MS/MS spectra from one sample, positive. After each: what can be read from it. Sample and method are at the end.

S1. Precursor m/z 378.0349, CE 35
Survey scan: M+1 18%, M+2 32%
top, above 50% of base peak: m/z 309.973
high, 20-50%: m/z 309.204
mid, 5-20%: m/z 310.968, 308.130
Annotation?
Likely inorganic or metal-containing ion. Observed at 485 s.

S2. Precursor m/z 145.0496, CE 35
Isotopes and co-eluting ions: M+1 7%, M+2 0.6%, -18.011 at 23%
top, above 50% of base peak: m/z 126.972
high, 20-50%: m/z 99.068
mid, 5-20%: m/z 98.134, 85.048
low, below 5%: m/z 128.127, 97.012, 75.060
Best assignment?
Tentative composition C6H9O4+. Some main peaks are unassigned, so the spectrum may be mixed. Observed at 512 s.

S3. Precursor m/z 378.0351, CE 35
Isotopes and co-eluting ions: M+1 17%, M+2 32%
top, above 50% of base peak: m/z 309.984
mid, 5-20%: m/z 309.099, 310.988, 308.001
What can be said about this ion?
Likely inorganic or metal-containing ion. This scan alone may not settle the call. Observed at 517 s.

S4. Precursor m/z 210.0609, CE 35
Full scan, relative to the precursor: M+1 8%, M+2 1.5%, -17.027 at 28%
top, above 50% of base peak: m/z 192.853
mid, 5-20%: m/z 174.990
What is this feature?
Likely inorganic or metal-containing ion. This scan alone may not settle the call. Observed at 526 s.

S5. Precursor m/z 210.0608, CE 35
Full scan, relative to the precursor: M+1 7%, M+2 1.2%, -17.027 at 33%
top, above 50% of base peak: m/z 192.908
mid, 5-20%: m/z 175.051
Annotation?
Likely inorganic or metal-containing ion. This scan alone may not settle the call. Observed at 532 s.

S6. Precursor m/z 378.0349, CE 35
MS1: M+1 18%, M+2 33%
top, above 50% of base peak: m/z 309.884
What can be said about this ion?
Likely inorganic or metal-containing ion. This scan alone may not settle the call. Observed at 533 s.

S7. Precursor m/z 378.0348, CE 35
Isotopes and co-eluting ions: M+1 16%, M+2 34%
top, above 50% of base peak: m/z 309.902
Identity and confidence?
Likely inorganic or metal-containing ion. This scan alone may not settle the call. Observed at 535 s.

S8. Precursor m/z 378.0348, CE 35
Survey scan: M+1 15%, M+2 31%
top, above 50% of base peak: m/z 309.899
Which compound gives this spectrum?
Likely inorganic or metal-containing ion. This scan alone may not settle the call. Observed at 536 s.

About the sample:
Listed for the study as a whole: Jatropha curcas, blank sample
Instrument: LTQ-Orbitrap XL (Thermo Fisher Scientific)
This injection: dev stage: stage 2; isolate: KDRI2022_SE15_JC0002; tissue: fruit
Title: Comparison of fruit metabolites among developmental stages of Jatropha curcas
